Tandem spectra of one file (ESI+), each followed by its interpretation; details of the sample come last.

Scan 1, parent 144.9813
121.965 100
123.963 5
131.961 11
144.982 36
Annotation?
Reads as inorganic or metal-containing ion. RT 13.0 min.

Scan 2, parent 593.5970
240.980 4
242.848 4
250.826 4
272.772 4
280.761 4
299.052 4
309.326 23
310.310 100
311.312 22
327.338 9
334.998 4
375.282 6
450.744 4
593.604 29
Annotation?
Ion C38H77N2O2+, likely [M+H]+ of C38H76N2O2; structure open. This scan alone may not settle the call. RT 13.0 min.
Candidates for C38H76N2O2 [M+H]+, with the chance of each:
35% CCCCCCCCCCCCCCCCCC(=O)NCCNC(=O)CCCCCCCCCCCCCCCCC
9% CC(C)CCCCCCCCCCCCCCC(=O)NCCNC(=O)CCCCCCCCCCCCCCC(C)C
56% other
Annotated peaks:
309.326: C20H41N2+
310.310: C20H40NO+
327.338: C20H43N2O+

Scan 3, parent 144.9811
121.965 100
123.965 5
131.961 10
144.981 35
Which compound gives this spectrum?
Reads as inorganic or metal-containing ion. RT 12.9 min.

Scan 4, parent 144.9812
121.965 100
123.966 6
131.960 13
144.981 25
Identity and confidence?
Reads as inorganic or metal-containing ion. RT 13.0 min.

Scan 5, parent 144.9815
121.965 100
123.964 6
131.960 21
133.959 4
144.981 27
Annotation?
Reads as inorganic or metal-containing ion. RT 13.2 min.

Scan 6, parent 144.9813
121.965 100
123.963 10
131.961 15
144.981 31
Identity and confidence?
Reads as inorganic or metal-containing ion. RT 13.0 min.

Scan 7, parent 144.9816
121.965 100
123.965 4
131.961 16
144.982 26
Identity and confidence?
Reads as inorganic or metal-containing ion. RT 13.2 min.

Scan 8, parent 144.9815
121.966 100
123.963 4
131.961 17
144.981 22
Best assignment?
Reads as inorganic or metal-containing ion. RT 13.1 min.

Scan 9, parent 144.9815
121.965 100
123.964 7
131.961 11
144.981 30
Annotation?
Reads as inorganic or metal-containing ion. RT 13.1 min.

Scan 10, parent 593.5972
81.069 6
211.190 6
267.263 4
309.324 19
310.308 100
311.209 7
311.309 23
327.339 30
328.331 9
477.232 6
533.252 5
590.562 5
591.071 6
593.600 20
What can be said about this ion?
Ion C38H77N2O2+, likely [M+H]+ of C38H76N2O2; structure open. This scan alone may not settle the call. RT 12.9 min.
Candidates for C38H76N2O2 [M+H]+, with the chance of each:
35% CCCCCCCCCCCCCCCCCC(=O)NCCNC(=O)CCCCCCCCCCCCCCCCC
5% CC(C)CCCCCCCCCCCCCCC(=O)NCCNC(=O)CCCCCCCCCCCCCCC(C)C
60% other
Annotated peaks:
81.069: C6H9+
309.324: C20H41N2+
310.308: C20H40NO+
327.339: C20H43N2O+
593.600: C38H77N2O2+ precursor

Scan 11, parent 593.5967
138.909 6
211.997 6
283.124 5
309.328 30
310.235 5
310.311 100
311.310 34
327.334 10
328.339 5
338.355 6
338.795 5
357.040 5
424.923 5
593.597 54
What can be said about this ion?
Ion C38H77N2O2+, likely [M+H]+ of C38H76N2O2; structure open. This scan alone may not settle the call. RT 12.9 min.
Candidates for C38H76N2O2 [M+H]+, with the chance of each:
31% CCCCCCCCCCCCCCCCCC(=O)NCCNC(=O)CCCCCCCCCCCCCCCCC
5% CC(C)CCCCCCCCCCCCCCC(=O)NCCNC(=O)CCCCCCCCCCCCCCC(C)C
64% other
Annotated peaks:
309.328: C20H41N2+
310.311: C20H40NO+
327.334: C20H43N2O+
593.597: C38H77N2O2+ precursor

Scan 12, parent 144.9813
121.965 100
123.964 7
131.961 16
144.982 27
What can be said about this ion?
Reads as inorganic or metal-containing ion. RT 13.0 min.

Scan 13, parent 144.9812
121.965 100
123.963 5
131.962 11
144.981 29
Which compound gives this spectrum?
Reads as inorganic or metal-containing ion. RT 12.8 min.

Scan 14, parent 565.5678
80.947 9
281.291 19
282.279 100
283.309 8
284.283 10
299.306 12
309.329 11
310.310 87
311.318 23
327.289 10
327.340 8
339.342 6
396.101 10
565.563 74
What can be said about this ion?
Tentatively N-[2-(hexadecanoylamino)ethyl]octadecanamide, CCCCCCCCCCCCCCCCCC(=O)NCCNC(=O)CCCCCCCCCCCCCCC or a related isomer (C36H72N2O2, [M+H]+). Likely class: Fatty Acyls. RT 13.1 min.
Candidates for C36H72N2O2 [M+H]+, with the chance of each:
61% N-[2-(hexadecanoylamino)ethyl]octadecanamide, CCCCCCCCCCCCCCCCCC(=O)NCCNC(=O)CCCCCCCCCCCCCCC
39% other
Annotated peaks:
282.279: C18H36NO+
283.309: C18H39N2+
299.306: C18H39N2O+
310.310: C20H40NO+
565.563: C36H73N2O2+ precursor

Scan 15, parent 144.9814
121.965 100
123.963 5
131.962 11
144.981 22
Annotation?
Reads as inorganic or metal-containing ion. RT 12.9 min.

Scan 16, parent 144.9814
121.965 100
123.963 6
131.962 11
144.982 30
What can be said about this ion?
Reads as inorganic or metal-containing ion. RT 12.9 min.

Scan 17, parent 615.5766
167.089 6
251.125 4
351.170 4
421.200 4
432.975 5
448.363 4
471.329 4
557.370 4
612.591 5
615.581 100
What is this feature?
Tentative composition C38H76N2NaO2+. Another ion of the same compound would help confirm this. RT 12.9 min.

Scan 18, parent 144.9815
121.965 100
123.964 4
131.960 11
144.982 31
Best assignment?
Reads as inorganic or metal-containing ion. RT 12.9 min.

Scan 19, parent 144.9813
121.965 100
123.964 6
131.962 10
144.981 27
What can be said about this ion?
Reads as inorganic or metal-containing ion. RT 12.9 min.

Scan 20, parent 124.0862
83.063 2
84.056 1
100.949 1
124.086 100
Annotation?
Tentative composition C6H10N3+. RT 13.0 min.

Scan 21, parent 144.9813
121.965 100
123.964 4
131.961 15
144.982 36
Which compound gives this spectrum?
Reads as inorganic or metal-containing ion. RT 12.8 min.

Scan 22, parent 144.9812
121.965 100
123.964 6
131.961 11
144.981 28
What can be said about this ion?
Reads as inorganic or metal-containing ion. RT 13.1 min.

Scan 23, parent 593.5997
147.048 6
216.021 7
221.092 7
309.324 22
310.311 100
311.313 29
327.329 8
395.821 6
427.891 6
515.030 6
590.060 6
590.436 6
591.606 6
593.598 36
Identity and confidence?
Ion C38H77N2O2+, likely [M+H]+ of C38H76N2O2; structure open. This scan alone may not settle the call. RT 12.9 min.
Candidates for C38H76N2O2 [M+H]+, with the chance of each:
35% CCCCCCCCCCCCCCCCCC(=O)NCCNC(=O)CCCCCCCCCCCCCCCCC
5% CC(C)CCCCCCCCCCCCCCC(=O)NCCNC(=O)CCCCCCCCCCCCCCC(C)C
60% other
Annotated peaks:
309.324: C20H41N2+
310.311: C20H40NO+
593.598: C38H77N2O2+ precursor

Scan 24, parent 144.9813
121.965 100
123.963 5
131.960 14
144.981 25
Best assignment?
Reads as inorganic or metal-containing ion. RT 12.9 min.

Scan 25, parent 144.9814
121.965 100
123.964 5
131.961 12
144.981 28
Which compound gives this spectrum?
Reads as inorganic or metal-containing ion. RT 12.9 min.

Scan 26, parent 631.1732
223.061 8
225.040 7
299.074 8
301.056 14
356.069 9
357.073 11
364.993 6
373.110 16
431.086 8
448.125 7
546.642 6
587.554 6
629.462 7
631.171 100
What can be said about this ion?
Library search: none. Candidate ion formulas, none certain: C27H32N2NaO14+, score 0.09. RT 13.1 min.

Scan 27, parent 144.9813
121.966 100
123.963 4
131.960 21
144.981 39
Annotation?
Reads as inorganic or metal-containing ion. RT 12.8 min.

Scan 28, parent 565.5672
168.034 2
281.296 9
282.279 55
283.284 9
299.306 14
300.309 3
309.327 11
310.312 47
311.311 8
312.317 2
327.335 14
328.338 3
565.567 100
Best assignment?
Likely N-[2-(hexadecanoylamino)ethyl]octadecanamide, CCCCCCCCCCCCCCCCCC(=O)NCCNC(=O)CCCCCCCCCCCCCCC or a close isomer (C36H72N2O2, [M+H]+). Likely class: Fatty Acyls. RT 13.1 min.
Candidates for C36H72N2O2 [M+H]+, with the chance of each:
73% N-[2-(hexadecanoylamino)ethyl]octadecanamide, CCCCCCCCCCCCCCCCCC(=O)NCCNC(=O)CCCCCCCCCCCCCCC
27% other
Annotated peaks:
281.296: C18H37N2+
282.279: C18H36NO+
299.306: C18H39N2O+
309.327: C20H41N2+
310.312: C20H40NO+
327.335: C20H43N2O+
565.567: C36H73N2O2+ precursor

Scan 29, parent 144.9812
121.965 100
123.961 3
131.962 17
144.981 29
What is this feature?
Reads as inorganic or metal-containing ion. RT 13.1 min.

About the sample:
Organism or sample type: Citrus sinensis
Instrument: maXis 4G
Study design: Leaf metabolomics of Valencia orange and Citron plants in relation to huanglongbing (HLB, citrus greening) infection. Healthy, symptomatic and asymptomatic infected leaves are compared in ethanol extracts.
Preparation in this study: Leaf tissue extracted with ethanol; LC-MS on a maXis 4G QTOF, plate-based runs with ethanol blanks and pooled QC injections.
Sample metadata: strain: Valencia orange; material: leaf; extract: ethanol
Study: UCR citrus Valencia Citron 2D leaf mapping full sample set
